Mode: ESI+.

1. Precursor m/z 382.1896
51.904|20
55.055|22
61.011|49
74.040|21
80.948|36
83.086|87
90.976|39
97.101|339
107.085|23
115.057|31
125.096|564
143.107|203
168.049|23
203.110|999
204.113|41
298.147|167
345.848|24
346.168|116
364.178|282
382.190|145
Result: Ion formula probably C16H32NO7S+. Retention time: 3.2 min.
Peak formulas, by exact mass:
  61.011: C2H5S+
  83.086: C6H11+
  97.101: C7H13+
  125.096: C8H13O+
  143.107: C8H15O2+
  203.110: C10H19O2S+
  298.147: C15H24NO3S+ loss of CH8O4
  346.168: C16H28NO5S+ loss of 2 H2O
  364.178: C16H30NO6S+ loss of H2O
  382.190: precursor

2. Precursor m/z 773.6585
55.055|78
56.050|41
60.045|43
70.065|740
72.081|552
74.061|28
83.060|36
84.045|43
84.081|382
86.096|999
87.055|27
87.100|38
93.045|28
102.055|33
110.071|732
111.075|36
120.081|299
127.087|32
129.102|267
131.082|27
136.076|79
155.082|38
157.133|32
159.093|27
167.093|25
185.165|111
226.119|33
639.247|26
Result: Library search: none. Formula: undetermined. Small ions: 136.076 C8H10NO+, 129.102 C6H13N2O+, 120.081 C8H10N+, 110.071 C5H8N3+, 86.096 C5H12N+, 84.081 C5H10N+, 72.081 C4H10N+, 70.065 C4H8N+, 55.055 C4H7+. Commonly read as 120.081 (phenylalanine immonium), 110.071 (histidine immonium), 86.096 (leucine or isoleucine immonium), though other structures fit. Retention time: 4.5 min.

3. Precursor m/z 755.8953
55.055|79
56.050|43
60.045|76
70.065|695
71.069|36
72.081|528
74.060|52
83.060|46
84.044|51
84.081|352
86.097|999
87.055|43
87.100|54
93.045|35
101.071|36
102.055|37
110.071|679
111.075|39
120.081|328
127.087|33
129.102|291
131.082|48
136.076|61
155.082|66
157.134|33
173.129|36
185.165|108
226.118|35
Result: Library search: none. Formula: undetermined. Small ions: 155.082 C7H11N2O2+, 136.076 C8H10NO+, 129.102 C6H13N2O+, 120.081 C8H10N+, 110.071 C5H8N3+, 86.097 C5H12N+, 84.081 C5H10N+, 84.044 C4H6NO+, 74.060 C3H8NO+, 72.081 C4H10N+, 70.065 C4H8N+, 60.045 C2H6NO+, 55.055 C4H7+. Commonly read as 120.081 (phenylalanine immonium), 110.071 (histidine immonium), 86.097 (leucine or isoleucine immonium), though other structures fit. Retention time: 4.3 min.

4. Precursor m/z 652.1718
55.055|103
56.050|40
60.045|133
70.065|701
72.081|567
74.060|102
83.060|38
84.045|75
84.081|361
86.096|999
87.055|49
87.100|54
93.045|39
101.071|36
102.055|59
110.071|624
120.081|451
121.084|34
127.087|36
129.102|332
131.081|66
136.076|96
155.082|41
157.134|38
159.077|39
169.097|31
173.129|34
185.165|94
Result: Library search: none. Formula: undetermined. Small ions: 136.076 C8H10NO+, 131.081 C5H11N2O2+, 129.102 C6H13N2O+, 120.081 C8H10N+, 110.071 C5H8N3+, 102.055 C4H8NO2+, 86.096 C5H12N+, 84.081 C5H10N+, 84.045 C4H6NO+, 74.060 C3H8NO+, 72.081 C4H10N+, 70.065 C4H8N+, 60.045 C2H6NO+, 55.055 C4H7+. Commonly read as 120.081 (phenylalanine immonium), 110.071 (histidine immonium), 86.096 (leucine or isoleucine immonium), though other structures fit. Retention time: 4.4 min.

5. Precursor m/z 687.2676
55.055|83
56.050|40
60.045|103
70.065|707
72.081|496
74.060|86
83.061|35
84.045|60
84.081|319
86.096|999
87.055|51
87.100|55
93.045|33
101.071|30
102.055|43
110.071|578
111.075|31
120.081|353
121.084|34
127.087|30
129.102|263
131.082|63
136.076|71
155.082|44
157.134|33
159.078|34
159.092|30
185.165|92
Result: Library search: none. Ranked ion formulas (unconfirmed): C24H43N6O17+ (97% of fragment height). Small ions: 136.076 C8H10NO+, 131.082 C5H11N2O2+, 129.102 C6H13N2O+, 120.081 C8H10N+, 110.071 C5H8N3+, 87.055 C3H7N2O+, 86.096 C5H12N+, 84.081 C5H10N+, 84.045 C4H6NO+, 74.060 C3H8NO+, 72.081 C4H10N+, 70.065 C4H8N+, 60.045 C2H6NO+, 55.055 C4H7+. Commonly read as 120.081 (phenylalanine immonium), 110.071 (histidine immonium), 86.096 (leucine or isoleucine immonium), though other structures fit. Retention time: 4.3 min.

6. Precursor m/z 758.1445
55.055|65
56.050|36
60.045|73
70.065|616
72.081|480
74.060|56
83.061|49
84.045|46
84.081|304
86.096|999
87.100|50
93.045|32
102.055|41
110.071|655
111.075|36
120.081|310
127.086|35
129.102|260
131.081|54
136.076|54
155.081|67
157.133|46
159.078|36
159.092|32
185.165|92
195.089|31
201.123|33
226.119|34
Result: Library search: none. Formula: undetermined. Small ions: 155.081 C7H11N2O2+, 136.076 C8H10NO+, 131.081 C5H11N2O2+, 129.102 C6H13N2O+, 120.081 C8H10N+, 110.071 C5H8N3+, 86.096 C5H12N+, 84.081 C5H10N+, 74.060 C3H8NO+, 72.081 C4H10N+, 70.065 C4H8N+, 60.045 C2H6NO+, 55.055 C4H7+. Commonly read as 120.081 (phenylalanine immonium), 110.071 (histidine immonium), 86.096 (leucine or isoleucine immonium), though other structures fit. Retention time: 4.4 min.

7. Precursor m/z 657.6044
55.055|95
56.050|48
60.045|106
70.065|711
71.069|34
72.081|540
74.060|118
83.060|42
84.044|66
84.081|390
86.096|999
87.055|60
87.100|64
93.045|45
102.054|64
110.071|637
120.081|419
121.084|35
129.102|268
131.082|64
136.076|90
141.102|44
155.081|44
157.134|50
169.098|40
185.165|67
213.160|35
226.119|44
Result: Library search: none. Formula: undetermined. Small ions: 157.134 C8H17N2O+, 136.076 C8H10NO+, 131.082 C5H11N2O2+, 129.102 C6H13N2O+, 120.081 C8H10N+, 110.071 C5H8N3+, 102.054 C4H8NO2+, 87.055 C3H7N2O+, 86.096 C5H12N+, 84.081 C5H10N+, 84.044 C4H6NO+, 74.060 C3H8NO+, 72.081 C4H10N+, 70.065 C4H8N+, 60.045 C2H6NO+, 55.055 C4H7+. Commonly read as 120.081 (phenylalanine immonium), 110.071 (histidine immonium), 86.096 (leucine or isoleucine immonium), though other structures fit. Retention time: 4.4 min.

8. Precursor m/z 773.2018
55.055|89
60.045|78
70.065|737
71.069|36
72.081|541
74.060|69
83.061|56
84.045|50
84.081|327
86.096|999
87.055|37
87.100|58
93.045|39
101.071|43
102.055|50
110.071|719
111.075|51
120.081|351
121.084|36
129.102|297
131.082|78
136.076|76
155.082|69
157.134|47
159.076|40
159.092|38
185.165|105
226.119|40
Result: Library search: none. Formula: undetermined. Small ions: 155.082 C7H11N2O2+, 136.076 C8H10NO+, 131.082 C5H11N2O2+, 129.102 C6H13N2O+, 120.081 C8H10N+, 110.071 C5H8N3+, 102.055 C4H8NO2+, 86.096 C5H12N+, 84.081 C5H10N+, 83.061 C4H7N2+, 74.060 C3H8NO+, 72.081 C4H10N+, 70.065 C4H8N+, 60.045 C2H6NO+, 55.055 C4H7+. Commonly read as 120.081 (phenylalanine immonium), 110.071 (histidine immonium), 86.096 (leucine or isoleucine immonium), though other structures fit. Retention time: 4.4 min.

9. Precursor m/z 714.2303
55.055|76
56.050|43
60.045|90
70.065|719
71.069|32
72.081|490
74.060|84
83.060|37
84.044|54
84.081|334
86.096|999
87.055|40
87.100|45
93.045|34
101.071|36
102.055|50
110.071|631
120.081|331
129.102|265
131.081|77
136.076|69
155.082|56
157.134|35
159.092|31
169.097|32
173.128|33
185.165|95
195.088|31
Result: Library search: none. Ranked ion formulas (unconfirmed): C25H40N5O19+ (97% of fragment height). Small ions: 155.082 C7H11N2O2+, 136.076 C8H10NO+, 131.081 C5H11N2O2+, 129.102 C6H13N2O+, 120.081 C8H10N+, 110.071 C5H8N3+, 86.096 C5H12N+, 84.081 C5H10N+, 84.044 C4H6NO+, 74.060 C3H8NO+, 72.081 C4H10N+, 70.065 C4H8N+, 60.045 C2H6NO+, 55.055 C4H7+. Commonly read as 120.081 (phenylalanine immonium), 110.071 (histidine immonium), 86.096 (leucine or isoleucine immonium), though other structures fit. Retention time: 4.4 min.

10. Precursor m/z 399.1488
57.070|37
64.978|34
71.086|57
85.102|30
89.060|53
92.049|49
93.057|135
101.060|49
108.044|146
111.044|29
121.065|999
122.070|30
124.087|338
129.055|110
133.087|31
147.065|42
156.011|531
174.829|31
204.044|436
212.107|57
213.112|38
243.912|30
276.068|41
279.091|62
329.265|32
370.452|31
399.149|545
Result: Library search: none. Ranked ion formulas (unconfirmed): C20H23N4O3S+ (86% of fragment height). Small ions: 129.055 C6H9O3+, 124.087 C6H10N3+, 121.065 C8H9O+, 108.044 C6H6NO+, 89.060 C4H9O2+, 71.086 C5H11+. Retention time: 4.3 min.

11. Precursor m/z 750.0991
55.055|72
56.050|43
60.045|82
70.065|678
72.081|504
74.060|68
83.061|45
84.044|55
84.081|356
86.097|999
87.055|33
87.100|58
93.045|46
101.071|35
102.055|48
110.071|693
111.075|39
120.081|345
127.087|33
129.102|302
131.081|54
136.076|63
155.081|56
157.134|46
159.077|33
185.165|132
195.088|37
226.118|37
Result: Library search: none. Formula: undetermined. Small ions: 155.081 C7H11N2O2+, 136.076 C8H10NO+, 131.081 C5H11N2O2+, 129.102 C6H13N2O+, 120.081 C8H10N+, 110.071 C5H8N3+, 86.097 C5H12N+, 84.081 C5H10N+, 84.044 C4H6NO+, 74.060 C3H8NO+, 72.081 C4H10N+, 70.065 C4H8N+, 60.045 C2H6NO+, 55.055 C4H7+. Commonly read as 120.081 (phenylalanine immonium), 110.071 (histidine immonium), 86.097 (leucine or isoleucine immonium), though other structures fit. Retention time: 4.4 min.

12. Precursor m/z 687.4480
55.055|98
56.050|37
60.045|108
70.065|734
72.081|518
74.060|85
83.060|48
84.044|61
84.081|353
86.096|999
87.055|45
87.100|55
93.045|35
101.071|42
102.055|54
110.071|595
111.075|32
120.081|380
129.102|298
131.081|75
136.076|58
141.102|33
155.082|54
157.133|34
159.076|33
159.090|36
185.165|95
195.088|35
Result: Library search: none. Ranked ion formulas (unconfirmed): C41H59N4O5+ (97% of fragment height). Small ions: 155.082 C7H11N2O2+, 136.076 C8H10NO+, 131.081 C5H11N2O2+, 129.102 C6H13N2O+, 120.081 C8H10N+, 110.071 C5H8N3+, 102.055 C4H8NO2+, 86.096 C5H12N+, 84.081 C5H10N+, 84.044 C4H6NO+, 74.060 C3H8NO+, 72.081 C4H10N+, 70.065 C4H8N+, 60.045 C2H6NO+, 55.055 C4H7+. Commonly read as 120.081 (phenylalanine immonium), 110.071 (histidine immonium), 86.096 (leucine or isoleucine immonium), though other structures fit. Retention time: 4.4 min.

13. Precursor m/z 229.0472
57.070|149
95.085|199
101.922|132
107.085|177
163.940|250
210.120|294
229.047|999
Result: Ion formula probably C11H10NaO4+. Another ion of the same compound would help confirm this. Retention time: 3.5 min.

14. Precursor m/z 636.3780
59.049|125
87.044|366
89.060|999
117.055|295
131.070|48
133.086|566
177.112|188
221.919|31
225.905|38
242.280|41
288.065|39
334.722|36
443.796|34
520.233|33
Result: [M+NH4]+ of C27H54O15, probably COC(=O)COCCOCCOCCOCCOCCOCCOCCOCCOCCOCCOCCOCCO. Likely class: Carboxylic acids and derivatives. Retention time: 3.4 min.
Possible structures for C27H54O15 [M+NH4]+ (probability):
  COC(=O)COCCOCCOCCOCCOCCOCCOCCOCCOCCOCCOCCOCCO, p=0.70
  O=C(O)CCOCCOCCOCCOCCOCCOCCOCCOCCOCCOCCOCCOCCO, p=0.06
  not listed, p=0.24
Peak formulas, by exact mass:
  59.049: C3H7O+
  87.044: C4H7O2+
  89.060: C4H9O2+ from *CCOCCO
  117.055: C5H9O3+
  131.070: C6H11O3+
  133.086: C6H13O3+ from *CCOCCOCCO
  177.112: C8H17O4+ from *CCOCCOCCOCCO

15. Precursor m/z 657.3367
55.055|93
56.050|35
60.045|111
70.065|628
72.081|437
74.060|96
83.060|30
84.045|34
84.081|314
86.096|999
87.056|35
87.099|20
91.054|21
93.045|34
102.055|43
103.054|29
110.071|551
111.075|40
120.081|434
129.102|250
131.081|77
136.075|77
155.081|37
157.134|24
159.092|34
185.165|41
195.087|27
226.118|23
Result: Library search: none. Formula: undetermined. Small ions: 136.075 C8H10NO+, 131.081 C5H11N2O2+, 129.102 C6H13N2O+, 120.081 C8H10N+, 110.071 C5H8N3+, 86.096 C5H12N+, 84.081 C5H10N+, 74.060 C3H8NO+, 72.081 C4H10N+, 70.065 C4H8N+, 60.045 C2H6NO+, 55.055 C4H7+. Commonly read as 120.081 (phenylalanine immonium), 110.071 (histidine immonium), 86.096 (leucine or isoleucine immonium), though other structures fit. Retention time: 4.5 min.

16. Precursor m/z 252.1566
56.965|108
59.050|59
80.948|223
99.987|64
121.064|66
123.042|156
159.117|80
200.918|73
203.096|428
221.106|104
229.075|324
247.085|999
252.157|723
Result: Composition C12H23NNaO3+; not identified further. Another ion of the same compound would help confirm this. Much of the strong signal is not assigned to this ion. Retention time: 3.9 min.

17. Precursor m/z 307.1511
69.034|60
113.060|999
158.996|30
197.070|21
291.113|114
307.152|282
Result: Ion formula probably C15H24NaO5+. Retention time: 3.3 min.
Peak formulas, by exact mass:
  69.034: C4H5O+
  113.060: C6H9O2+
  307.152: precursor

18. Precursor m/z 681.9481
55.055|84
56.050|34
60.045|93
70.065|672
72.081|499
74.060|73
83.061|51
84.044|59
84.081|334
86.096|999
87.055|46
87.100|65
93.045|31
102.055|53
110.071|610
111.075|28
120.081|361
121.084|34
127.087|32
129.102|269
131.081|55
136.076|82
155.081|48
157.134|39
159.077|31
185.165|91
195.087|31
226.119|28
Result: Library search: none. Formula: undetermined. Small ions: 136.076 C8H10NO+, 131.081 C5H11N2O2+, 129.102 C6H13N2O+, 120.081 C8H10N+, 110.071 C5H8N3+, 102.055 C4H8NO2+, 86.096 C5H12N+, 84.081 C5H10N+, 84.044 C4H6NO+, 83.061 C4H7N2+, 74.060 C3H8NO+, 72.081 C4H10N+, 70.065 C4H8N+, 60.045 C2H6NO+, 55.055 C4H7+. Commonly read as 120.081 (phenylalanine immonium), 110.071 (histidine immonium), 86.096 (leucine or isoleucine immonium), though other structures fit. Retention time: 4.4 min.

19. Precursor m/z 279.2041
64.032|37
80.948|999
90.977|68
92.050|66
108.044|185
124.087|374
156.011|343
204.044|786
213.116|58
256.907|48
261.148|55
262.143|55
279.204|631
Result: Ion formula probably C14H28N2NaO2+. Another ion of the same compound would help confirm this. Retention time: 4.1 min.
